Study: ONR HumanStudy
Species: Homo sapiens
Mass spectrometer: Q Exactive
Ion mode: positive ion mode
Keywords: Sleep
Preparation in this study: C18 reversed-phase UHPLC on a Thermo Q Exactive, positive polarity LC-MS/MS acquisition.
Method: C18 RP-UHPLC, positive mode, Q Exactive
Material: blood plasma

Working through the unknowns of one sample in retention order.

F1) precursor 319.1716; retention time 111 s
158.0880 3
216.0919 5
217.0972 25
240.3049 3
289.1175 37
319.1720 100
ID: Ion formula C13H28NaO7+; adduct and structure open. Another ion of the same compound would help confirm this.

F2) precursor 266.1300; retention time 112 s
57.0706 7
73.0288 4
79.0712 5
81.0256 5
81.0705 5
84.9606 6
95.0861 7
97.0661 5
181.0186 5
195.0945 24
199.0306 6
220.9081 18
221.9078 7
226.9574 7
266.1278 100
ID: Ion formula C16H16N3O+; adduct and structure open. A better scan would help confirm this.

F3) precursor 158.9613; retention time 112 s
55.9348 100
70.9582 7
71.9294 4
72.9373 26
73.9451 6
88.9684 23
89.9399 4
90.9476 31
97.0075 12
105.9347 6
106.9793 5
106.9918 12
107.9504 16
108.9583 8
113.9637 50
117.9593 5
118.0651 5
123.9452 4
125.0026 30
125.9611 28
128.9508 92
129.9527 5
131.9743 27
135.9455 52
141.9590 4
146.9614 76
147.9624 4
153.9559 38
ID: Likely inorganic or metal-containing ion.

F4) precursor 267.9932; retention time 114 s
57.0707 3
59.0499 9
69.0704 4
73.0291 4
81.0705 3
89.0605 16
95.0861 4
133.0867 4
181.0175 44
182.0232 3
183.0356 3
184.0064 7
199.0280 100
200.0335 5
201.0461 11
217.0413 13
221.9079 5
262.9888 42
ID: Likely metal adduct ion.

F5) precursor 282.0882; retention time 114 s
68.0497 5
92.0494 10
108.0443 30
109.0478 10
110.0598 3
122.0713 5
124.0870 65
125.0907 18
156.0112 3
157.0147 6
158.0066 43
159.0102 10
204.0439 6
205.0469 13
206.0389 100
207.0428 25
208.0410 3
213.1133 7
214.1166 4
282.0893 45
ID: Small ions: 92.0494 C6H6N+, 68.0497 C4H6N+.

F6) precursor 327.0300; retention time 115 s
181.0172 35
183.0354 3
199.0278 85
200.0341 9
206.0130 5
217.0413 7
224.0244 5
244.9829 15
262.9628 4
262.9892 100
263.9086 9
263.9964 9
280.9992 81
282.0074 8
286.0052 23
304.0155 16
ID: Tentative formulas, best first: C14H13Cl2N2O3+ 0.11.

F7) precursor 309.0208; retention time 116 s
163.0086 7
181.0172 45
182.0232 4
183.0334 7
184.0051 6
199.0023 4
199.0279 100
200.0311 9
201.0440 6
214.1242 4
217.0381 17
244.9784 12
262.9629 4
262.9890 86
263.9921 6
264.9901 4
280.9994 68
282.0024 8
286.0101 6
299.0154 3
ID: Reads as calcium adduct ion (CaC11H13N2O4S+).

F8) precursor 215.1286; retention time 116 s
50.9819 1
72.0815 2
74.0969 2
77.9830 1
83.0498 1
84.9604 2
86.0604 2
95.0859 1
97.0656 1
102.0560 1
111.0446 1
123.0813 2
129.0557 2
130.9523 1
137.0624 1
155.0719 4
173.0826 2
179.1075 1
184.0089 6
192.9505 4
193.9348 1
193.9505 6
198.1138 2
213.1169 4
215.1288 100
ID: Best ion formula, uncertain: C11H19O4+. The call may need more than this one scan.

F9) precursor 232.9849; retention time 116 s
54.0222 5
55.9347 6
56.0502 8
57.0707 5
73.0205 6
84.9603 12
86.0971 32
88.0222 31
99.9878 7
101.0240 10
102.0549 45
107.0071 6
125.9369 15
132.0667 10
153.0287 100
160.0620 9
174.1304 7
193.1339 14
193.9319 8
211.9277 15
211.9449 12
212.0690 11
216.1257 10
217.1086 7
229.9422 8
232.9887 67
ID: Neutral losses: SO3 to 153.0287. Small ions: 101.0240 C4H5O3+.

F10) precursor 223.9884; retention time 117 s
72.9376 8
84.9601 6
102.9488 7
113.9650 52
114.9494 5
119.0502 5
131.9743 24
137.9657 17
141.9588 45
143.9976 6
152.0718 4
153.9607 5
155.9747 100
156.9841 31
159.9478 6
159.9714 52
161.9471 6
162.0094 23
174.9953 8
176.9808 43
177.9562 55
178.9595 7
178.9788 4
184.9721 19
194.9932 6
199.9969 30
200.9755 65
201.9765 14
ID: Likely inorganic or metal-containing ion.

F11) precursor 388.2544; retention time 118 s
89.0597 100 C4H9O2+
90.0636 8
133.0861 58 C6H13O3+
177.1145 19 C11H15NO+•
340.8240 4
371.2287 24 C16H35O9+ (NH3 lost)
372.2368 4
ID: Likely Octaethylene glycol, OCCOCCOCCOCCOCCOCCOCCOCCO (C16H34O9, [M+NH4]+). Class: Organooxygen compounds.
Candidates for C16H34O9 [M+NH4]+, with the chance of each: Octaethylene glycol, OCCOCCOCCOCCOCCOCCOCCOCCO 89%; none of these 11%

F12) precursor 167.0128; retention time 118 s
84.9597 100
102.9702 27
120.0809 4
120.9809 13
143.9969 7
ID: Likely inorganic or metal-containing ion.

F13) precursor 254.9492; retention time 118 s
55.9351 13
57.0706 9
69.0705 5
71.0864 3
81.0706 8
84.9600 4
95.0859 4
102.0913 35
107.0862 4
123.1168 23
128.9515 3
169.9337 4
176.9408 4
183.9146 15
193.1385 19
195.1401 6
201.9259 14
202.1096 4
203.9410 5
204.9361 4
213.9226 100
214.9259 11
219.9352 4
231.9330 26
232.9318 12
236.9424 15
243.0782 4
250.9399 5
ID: Likely inorganic or metal-containing ion. A better scan would help confirm this.

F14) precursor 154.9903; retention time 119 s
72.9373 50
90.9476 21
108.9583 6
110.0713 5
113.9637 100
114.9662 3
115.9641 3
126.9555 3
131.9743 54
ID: Likely inorganic or metal-containing ion.

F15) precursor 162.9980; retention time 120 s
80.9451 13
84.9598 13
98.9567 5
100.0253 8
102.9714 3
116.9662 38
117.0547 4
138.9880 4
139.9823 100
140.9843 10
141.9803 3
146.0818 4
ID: Likely inorganic or metal-containing ion.
